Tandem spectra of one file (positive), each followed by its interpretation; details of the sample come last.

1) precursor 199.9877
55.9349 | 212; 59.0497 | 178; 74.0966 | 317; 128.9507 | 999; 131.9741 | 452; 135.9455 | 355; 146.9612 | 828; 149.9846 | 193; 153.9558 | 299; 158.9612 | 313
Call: Likely inorganic or metal-containing ion. Estimated probability 0.80. Observed at 377 s.

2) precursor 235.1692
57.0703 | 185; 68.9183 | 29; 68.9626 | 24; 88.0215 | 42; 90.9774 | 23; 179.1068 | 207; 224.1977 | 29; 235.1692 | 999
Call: Tentatively 3,5-Ditert-butyl-4-hydroxybenzaldehyde, CC(C)(C)c1cc(C=O)cc(C(C)(C)C)c1O (C15H22O2, [M+H]+). Estimated probability 0.67. Observed at 375 s.
Peak assignments: 57.0703 C4H9+ loss of C11H14O2; 179.1068 C11H15O2+ loss of C4H8; 235.1692 C15H23O2+ precursor
Chance of each structure for C15H22O2 [M+H]+: 0.67 3,5-Ditert-butyl-4-hydroxybenzaldehyde, CC(C)(C)c1cc(C=O)cc(C(C)(C)C)c1O; 0.19 3,5-Di-tert-butylsalicylaldehyde, CC(C)(C)c1cc(C=O)c(O)c(C(C)(C)C)c1; 0.03 3,5-Di-tert-butylbenzoic acid, CC(C)(C)c1cc(C(=O)O)cc(C(C)(C)C)c1; 0.11 none of these

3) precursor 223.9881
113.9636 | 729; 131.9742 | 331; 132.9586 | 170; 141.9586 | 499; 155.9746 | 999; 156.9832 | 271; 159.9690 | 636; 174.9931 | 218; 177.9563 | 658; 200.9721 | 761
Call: Likely inorganic or metal-containing ion. Estimated probability 0.80. Observed at 392 s.

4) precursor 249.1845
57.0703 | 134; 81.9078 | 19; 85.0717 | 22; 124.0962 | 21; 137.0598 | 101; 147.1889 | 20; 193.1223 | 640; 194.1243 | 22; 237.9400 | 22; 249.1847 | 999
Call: Likely 3',5'-Bis(tert-butyl)-4'-hydroxyacetophenone, CC(=O)c1cc(C(C)(C)C)c(O)c(C(C)(C)C)c1 (C16H24O2, [M+H]+). Estimated probability 0.75. Observed at 375 s.
Peak assignments: 57.0703 C4H9+ from *C(C)(C)C; 137.0598 C8H9O2+ loss of C8H16; 193.1223 C12H17O2+ from *c1cc(C(C)=O)cc(C(C)(C)C)c1O; 249.1847 C16H25O2+ precursor
Chance of each structure for C16H24O2 [M+H]+: 0.75 3',5'-Bis(tert-butyl)-4'-hydroxyacetophenone, CC(=O)c1cc(C(C)(C)C)c(O)c(C(C)(C)C)c1; 0.03 1-(3,5-ditert-butyl-2-hydroxyphenyl)ethanone, CC(=O)c1cc(C(C)(C)C)cc(C(C)(C)C)c1O; 0.03 7-tert-butyl-2,2,8-trimethyl-3,4-dihydrochromen-6-ol, Cc1c2c(cc(O)c1C(C)(C)C)CCC(C)(C)O2; 0.19 none of these

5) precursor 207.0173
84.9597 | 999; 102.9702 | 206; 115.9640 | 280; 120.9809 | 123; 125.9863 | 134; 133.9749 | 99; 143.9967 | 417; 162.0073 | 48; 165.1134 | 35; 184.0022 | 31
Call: Likely inorganic or metal-containing ion. Estimated probability 0.80. Observed at 379 s.

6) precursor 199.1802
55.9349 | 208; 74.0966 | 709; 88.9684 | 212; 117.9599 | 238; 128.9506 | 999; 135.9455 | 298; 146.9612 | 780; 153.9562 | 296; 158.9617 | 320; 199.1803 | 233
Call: Likely inorganic or metal-containing ion. This scan alone may not settle the call. Estimated probability 0.78. Observed at 391 s.

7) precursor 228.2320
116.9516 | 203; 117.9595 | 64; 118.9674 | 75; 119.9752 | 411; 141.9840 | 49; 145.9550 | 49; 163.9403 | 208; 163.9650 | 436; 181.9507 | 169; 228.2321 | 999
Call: Likely inorganic or metal-containing ion. Estimated probability 0.80. Observed at 380 s.

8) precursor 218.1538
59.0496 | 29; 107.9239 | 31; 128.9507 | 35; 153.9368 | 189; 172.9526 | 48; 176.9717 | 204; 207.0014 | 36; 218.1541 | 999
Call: Likely inorganic or metal-containing ion. This scan alone may not settle the call. Estimated probability 0.78. Observed at 383 s.

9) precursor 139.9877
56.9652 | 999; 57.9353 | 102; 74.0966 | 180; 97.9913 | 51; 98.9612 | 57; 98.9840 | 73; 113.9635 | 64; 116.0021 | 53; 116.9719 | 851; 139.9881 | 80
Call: Likely inorganic or metal-containing ion. Estimated probability 0.80. Observed at 389 s.

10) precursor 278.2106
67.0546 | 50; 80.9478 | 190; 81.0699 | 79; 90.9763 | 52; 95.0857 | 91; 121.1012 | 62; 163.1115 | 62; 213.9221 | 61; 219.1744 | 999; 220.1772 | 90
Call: Best ion formula, uncertain: C17H28NO2+. Estimated probability 0.52. Observed at 381 s.
Peak assignments: 67.0546 C5H7+; 81.0699 C6H9+ loss of C11H19NO2; 95.0857 C7H11+ loss of C10H17NO2; 121.1012 C9H13+ loss of C8H15NO2; 163.1115 C11H15O+ loss of C6H13NO; 219.1744 C15H23O+ loss of C2H5NO

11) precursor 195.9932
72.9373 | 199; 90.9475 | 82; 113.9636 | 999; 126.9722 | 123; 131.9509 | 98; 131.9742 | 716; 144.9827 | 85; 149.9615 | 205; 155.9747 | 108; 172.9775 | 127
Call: Likely inorganic or metal-containing ion. Estimated probability 0.80. Observed at 390 s.

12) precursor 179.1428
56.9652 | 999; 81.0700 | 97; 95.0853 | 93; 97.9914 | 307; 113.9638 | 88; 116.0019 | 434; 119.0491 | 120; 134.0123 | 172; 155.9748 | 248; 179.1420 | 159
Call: Ion formula C12H19O+; adduct and structure open. This scan alone may not settle the call. Some main peaks are unassigned, so the spectrum may be mixed. Observed at 384 s.

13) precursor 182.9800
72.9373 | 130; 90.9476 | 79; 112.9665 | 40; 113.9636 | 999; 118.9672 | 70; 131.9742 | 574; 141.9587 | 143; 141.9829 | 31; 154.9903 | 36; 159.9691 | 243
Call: Likely inorganic or metal-containing ion. Estimated probability 0.80. Observed at 388 s.

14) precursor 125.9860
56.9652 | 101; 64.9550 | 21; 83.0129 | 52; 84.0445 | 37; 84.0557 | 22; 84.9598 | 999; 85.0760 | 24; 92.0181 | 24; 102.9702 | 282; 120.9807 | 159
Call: Likely calcium adduct ion: CaC3H4NO2+. Estimated probability 0.65. Observed at 393 s.

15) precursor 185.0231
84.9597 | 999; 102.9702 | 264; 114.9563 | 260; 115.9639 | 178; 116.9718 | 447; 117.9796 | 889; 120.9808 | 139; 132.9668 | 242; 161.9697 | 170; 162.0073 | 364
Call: Likely inorganic or metal-containing ion. Estimated probability 0.80. Observed at 391 s.

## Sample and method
Sample origin: Homo sapiens
MS platform: Q Exactive
Preparation in this study: C18 reversed-phase UHPLC, positive mode, Thermo Q-Exactive; 5 µL injection.
Time: 12:00
Method: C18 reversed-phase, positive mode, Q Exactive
Data set: SEED - - part 1 Jan 2018
Tags: SEED, Human
Accession: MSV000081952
